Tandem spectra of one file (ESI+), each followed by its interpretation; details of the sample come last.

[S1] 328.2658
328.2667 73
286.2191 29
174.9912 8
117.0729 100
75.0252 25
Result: Precursor loses C3H6 to 286.2191. Ranked ion formulas (unconfirmed): C19H38NOS+ (54% of fragment height). Observed at 555 s.

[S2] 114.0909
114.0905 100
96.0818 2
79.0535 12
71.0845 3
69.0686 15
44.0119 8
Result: Precursor loses H2O to 96.0818, H2O + NH3 to 79.0535, HNCO to 71.0845, CH3NO to 69.0686. Main product ions: 79.0535 C6H7+, 71.0845 C5H11+. Ion formula C6H12NO+; adduct and structure open. Observed at 576 s.

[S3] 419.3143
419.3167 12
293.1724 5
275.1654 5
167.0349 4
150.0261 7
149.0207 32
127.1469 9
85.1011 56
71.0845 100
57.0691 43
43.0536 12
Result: [M+H]+ of C26H42O4; probably Diisononyl phthalate, CC(C)CCCCCCOC(=O)c1ccccc1C(=O)OCCCCCCC(C)C or a near isomer. A better scan would help confirm this. Observed at 615 s.
Candidates for C26H42O4 [M+H]+, with the chance of each: Diisononyl phthalate, CC(C)CCCCCCOC(=O)c1ccccc1C(=O)OCCCCCCC(C)C (0.71) | Bis(3,5,5-trimethylhexyl) phthalate, CC(CCOC(=O)c1ccccc1C(=O)OCCC(C)CC(C)(C)C)CC(C)(C)C (0.07) | other (0.22)

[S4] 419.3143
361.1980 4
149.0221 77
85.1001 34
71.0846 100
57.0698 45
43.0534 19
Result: Fragments: 149.0221 C8H5O3+, 71.0846 C5H11+. Ion C26H43O4+, likely [M+H]+ of C26H42O4; structure open. Observed at 615 s.
Candidates for C26H42O4 [M+H]+, with the chance of each: Diisononyl phthalate, CC(C)CCCCCCOC(=O)c1ccccc1C(=O)OCCCCCCC(C)C (0.30) | Bis(3,5,5-trimethylhexyl) phthalate, CC(CCOC(=O)c1ccccc1C(=O)OCCC(C)CC(C)(C)C)CC(C)(C)C (0.05) | bis(2,4-dimethylheptyl) benzene-1,2-dicarboxylate, CCCC(C)CC(C)COC(=O)c1ccccc1C(=O)OCC(C)CC(C)CCC (0.03) | other (0.62)

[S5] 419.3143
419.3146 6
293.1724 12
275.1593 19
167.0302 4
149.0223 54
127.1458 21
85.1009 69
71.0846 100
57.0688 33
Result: [M+H]+ of C26H42O4; probably Diisononyl phthalate, CC(C)CCCCCCOC(=O)c1ccccc1C(=O)OCCCCCCC(C)C or a near isomer. A better scan would help confirm this. Observed at 617 s.
Candidates for C26H42O4 [M+H]+, with the chance of each: Diisononyl phthalate, CC(C)CCCCCCOC(=O)c1ccccc1C(=O)OCCCCCCC(C)C (0.71) | Bis(3,5,5-trimethylhexyl) phthalate, CC(CCOC(=O)c1ccccc1C(=O)OCCC(C)CC(C)(C)C)CC(C)(C)C (0.07) | other (0.22)

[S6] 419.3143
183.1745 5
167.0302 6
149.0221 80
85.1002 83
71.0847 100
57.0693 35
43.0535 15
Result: [M+H]+ of C26H42O4; probably Diisononyl phthalate, CC(C)CCCCCCOC(=O)c1ccccc1C(=O)OCCCCCCC(C)C or a near isomer. A better scan would help confirm this. Observed at 617 s.
Candidates for C26H42O4 [M+H]+, with the chance of each: Diisononyl phthalate, CC(C)CCCCCCOC(=O)c1ccccc1C(=O)OCCCCCCC(C)C (0.71) | Bis(3,5,5-trimethylhexyl) phthalate, CC(CCOC(=O)c1ccccc1C(=O)OCCC(C)CC(C)(C)C)CC(C)(C)C (0.07) | other (0.22)

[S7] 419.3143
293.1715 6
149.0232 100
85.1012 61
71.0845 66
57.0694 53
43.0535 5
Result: Ion C26H43O4+, likely [M+H]+ of C26H42O4; structure open. Class: Benzene and substituted derivatives. Observed at 620 s.
Candidates for C26H42O4 [M+H]+, with the chance of each: Diisononyl phthalate, CC(C)CCCCCCOC(=O)c1ccccc1C(=O)OCCCCCCC(C)C (0.30) | Bis(3,5,5-trimethylhexyl) phthalate, CC(CCOC(=O)c1ccccc1C(=O)OCCC(C)CC(C)(C)C)CC(C)(C)C (0.05) | bis(2,4-dimethylheptyl) benzene-1,2-dicarboxylate, CCCC(C)CC(C)COC(=O)c1ccccc1C(=O)OCC(C)CC(C)CCC (0.03) | other (0.62)

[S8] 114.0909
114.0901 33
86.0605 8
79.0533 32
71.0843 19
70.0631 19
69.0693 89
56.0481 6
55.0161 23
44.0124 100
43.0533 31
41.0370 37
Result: Precursor loses H2O + NH3 to 79.0533, HNCO to 71.0843, CH3NO to 69.0693. Tentatively Caprolactam, OC1=NCCCCC1 or a related isomer (C6H11NO, [M+H]+). Observed at 645 s.
Candidates for C6H11NO [M+H]+, with the chance of each: Caprolactam, OC1=NCCCCC1 (0.38) | 4-methylpiperidin-2-one, CC1CCNC(=O)C1 (0.08) | Cyclohexanone oxime, ON=C1CCCCC1 (0.04) | other (0.50)

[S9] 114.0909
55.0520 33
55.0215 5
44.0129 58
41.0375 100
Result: Likely Caprolactam, OC1=NCCCCC1 (C6H11NO, [M+H]+). Observed at 645 s.
Candidates for C6H11NO [M+H]+, with the chance of each: Caprolactam, OC1=NCCCCC1 (0.82) | hex-5-enamide, C=CCCCC(N)=O (0.05) | other (0.13)

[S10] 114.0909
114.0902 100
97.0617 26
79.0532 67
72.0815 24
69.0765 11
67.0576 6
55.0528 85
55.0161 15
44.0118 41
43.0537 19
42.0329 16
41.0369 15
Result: Precursor loses H2O + NH3 to 79.0532, C2H2O to 72.0815. Ion formula C6H12NO+; adduct and structure open. A better scan would help confirm this. Observed at 651 s.

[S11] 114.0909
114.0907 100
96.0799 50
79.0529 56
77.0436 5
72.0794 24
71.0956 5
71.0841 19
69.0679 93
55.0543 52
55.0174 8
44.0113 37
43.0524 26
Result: Precursor loses H2O to 96.0799. Ion formula C6H12NO+; adduct and structure open. A better scan would help confirm this. Observed at 653 s.

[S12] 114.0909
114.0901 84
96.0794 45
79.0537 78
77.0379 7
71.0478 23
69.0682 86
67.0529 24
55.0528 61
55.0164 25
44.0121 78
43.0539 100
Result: Precursor loses H2O to 96.0794, H2O + NH3 to 79.0537. Ion formula C6H12NO+; adduct and structure open. A better scan would help confirm this. Observed at 658 s.

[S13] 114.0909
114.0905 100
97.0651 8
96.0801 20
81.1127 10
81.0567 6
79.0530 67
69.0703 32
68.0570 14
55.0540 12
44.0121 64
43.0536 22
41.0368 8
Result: Precursor loses NH3 to 97.0651, H2O to 96.0801, H2O + NH3 to 79.0530, CH3NO to 69.0703. Ion formula C6H12NO+; adduct and structure open. A better scan would help confirm this. Observed at 660 s.

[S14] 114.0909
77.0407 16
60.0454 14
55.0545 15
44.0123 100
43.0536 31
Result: Fragment formulas: 55.0545 C4H7+, 44.0123 CH2NO+, 43.0536 C3H7+. Tentatively Caprolactam, OC1=NCCCCC1 or a related isomer (C6H11NO, [M+H]+). Observed at 662 s.
Candidates for C6H11NO [M+H]+, with the chance of each: Caprolactam, OC1=NCCCCC1 (0.31) | Pentyl isocyanate, CCCCCN=C=O (0.06) | 1-isocyanato-3-methylbutane, CC(C)CCN=C=O (0.03) | other (0.60)

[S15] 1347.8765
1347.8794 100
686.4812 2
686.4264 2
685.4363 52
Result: Ion formula C84H126NaO8P2+; adduct and structure open. This ion alone may not settle the call. Observed at 664 s.

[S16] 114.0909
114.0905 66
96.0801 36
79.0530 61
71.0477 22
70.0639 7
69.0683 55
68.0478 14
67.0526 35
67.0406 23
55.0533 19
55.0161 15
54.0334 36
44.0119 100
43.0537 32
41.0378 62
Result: Precursor loses H2O to 96.0801, H2O + NH3 to 79.0530. Ion formula C6H12NO+; adduct and structure open. A better scan would help confirm this. Observed at 664 s.

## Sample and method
Species: Penicillium atrosanguineum
Instrument: 6545 Q-TOF LC/MS
Preparation in this study: Fungal culture extracts analysed by LC-MS on an Agilent 6545 Q-TOF.
Study: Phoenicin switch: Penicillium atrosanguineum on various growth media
